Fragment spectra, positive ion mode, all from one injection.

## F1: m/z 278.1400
126.091 <1> [C7H12NO+], 146.096 <1> [C10H12N+], 160.112 <1> [C11H14N+], 163.087 <4>, 176.143 <3> [C12H18N+], 200.107 <2> [C13H14NO+], 214.123 <1> [C14H16NO+], 216.138 <2> [C14H18NO+], 218.119 <2>, 232.134 <3> [C14H18NO2+], 233.130 <2>, 242.117 <1> [C15H16NO2+], 246.112 <8> [C14H16NO3+], 260.093 <1>, 260.129 <7> [C15H18NO3+], 260.166 <2>, 261.124 <2>, 278.140 <100> [C15H20NO4+ (precursor)]
-> Likely formula C15H19NO4 ([M+H]+, ion C15H20NO4+). RT = 1.9 min

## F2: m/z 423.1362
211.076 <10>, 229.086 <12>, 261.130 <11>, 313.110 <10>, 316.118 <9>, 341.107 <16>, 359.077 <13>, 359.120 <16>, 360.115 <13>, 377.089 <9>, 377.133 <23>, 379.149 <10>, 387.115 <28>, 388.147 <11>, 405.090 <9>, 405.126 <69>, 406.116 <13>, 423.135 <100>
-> Mass differences fit H2O to 405.126, 2 H2O to 387.115, CH2O2 + H2O to 359.120. Tentative formulas, best first: C23H23N2O4S+ (score 0.23, explains 65%). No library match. RT = 2.1 min

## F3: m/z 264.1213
160.112 <1> [C11H14N+], 172.076 <1> [C11H10NO+], 174.128 <1> [C12H16N+], 190.086 <1> [C11H12NO2+], 200.107 <2> [C13H14NO+], 202.122 <1> [C13H16NO+], 204.102 <2> [C12H14NO2+], 218.082 <1>, 218.117 <5> [C13H16NO2+], 219.113 <1>, 220.133 <1> [C13H18NO2+], 222.113 <2> [C12H16NO3+], 236.129 <1> [C13H18NO3+], 246.112 <11> [C14H16NO3+], 246.133 <1>, 246.152 <1>, 247.109 <1>, 264.124 <100> [C14H18NO4+ (precursor)]
-> Likely formula C14H17NO4 ([M+H]+, ion C14H18NO4+). RT = 1.9 min

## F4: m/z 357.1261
159.080 <31> [C11H11O+], 175.076 <29> [C11H11O2+], 187.075 <29> [C12H11O2+], 201.091 <29> [C13H13O2+], 229.087 <42> [C14H13O3+], 233.081 <32>, 247.096 <32>, 275.093 <41>, 276.087 <33>, 293.068 <33>, 293.104 <34> [C18H15NO3+•], 294.099 <32> [C17H14N2O3+•], 311.078 <32>, 311.120 <48> [C18H19N2OS+], 321.102 <68>, 322.093 <51>, 339.117 <100> [C19H19N2O2S+], 340.102 <64>
-> Tentative composition C19H21N2O3S+. RT = 2.0 min

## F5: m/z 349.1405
157.102 <2> [C12H13+], 175.075 <2> [C11H11O2+], 187.075 <2> [C12H11O2+], 263.102 <2> [C13H15N2O4+], 285.083 <2>, 285.119 <3>, 287.104 <3> [C15H15N2O4+], 287.138 <3> [C16H19N2O3+], 289.118 <3> [C15H17N2O4+], 303.095 <4>, 303.133 <7> [C16H19N2O4+], 305.114 <3> [C15H17N2O5+], 305.152 <5>, 331.091 <5>, 331.129 <13> [C17H19N2O5+], 331.165 <4>, 332.118 <4>, 349.141 <100> [C17H21N2O6+ (precursor)]
-> Tentative composition C17H21N2O6+. This scan alone may not settle the call. RT = 2.0 min

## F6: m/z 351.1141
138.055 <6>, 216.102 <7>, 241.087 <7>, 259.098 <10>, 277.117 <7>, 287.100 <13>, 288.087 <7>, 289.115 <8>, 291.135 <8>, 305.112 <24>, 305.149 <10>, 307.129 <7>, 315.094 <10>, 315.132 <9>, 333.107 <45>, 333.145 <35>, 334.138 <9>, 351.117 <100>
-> Low-mass fragments fit 138.055 C7H8NO2+. No confident formula. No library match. RT = 2.0 min

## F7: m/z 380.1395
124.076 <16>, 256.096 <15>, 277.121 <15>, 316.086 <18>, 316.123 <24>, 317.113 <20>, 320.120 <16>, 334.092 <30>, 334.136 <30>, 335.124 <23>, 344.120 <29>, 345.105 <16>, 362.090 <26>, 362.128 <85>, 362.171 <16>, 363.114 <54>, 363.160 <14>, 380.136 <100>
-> Tentative composition C24H18N3O2+. RT = 1.9 min

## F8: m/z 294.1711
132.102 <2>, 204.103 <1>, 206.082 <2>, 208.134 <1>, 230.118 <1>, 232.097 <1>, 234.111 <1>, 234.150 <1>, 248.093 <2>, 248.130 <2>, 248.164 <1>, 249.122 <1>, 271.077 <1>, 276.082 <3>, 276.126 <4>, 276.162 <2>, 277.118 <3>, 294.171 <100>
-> Tentative composition C16H24NO4+. RT = 2.0 min

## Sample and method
Source given for the study: environmental samples
MS platform: Q Exactive
Material: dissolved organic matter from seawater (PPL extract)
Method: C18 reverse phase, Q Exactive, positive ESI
Extract: solid phase extraction (PPL), methanol
Dataset: Lab ETNP 2017 and 2018
Repository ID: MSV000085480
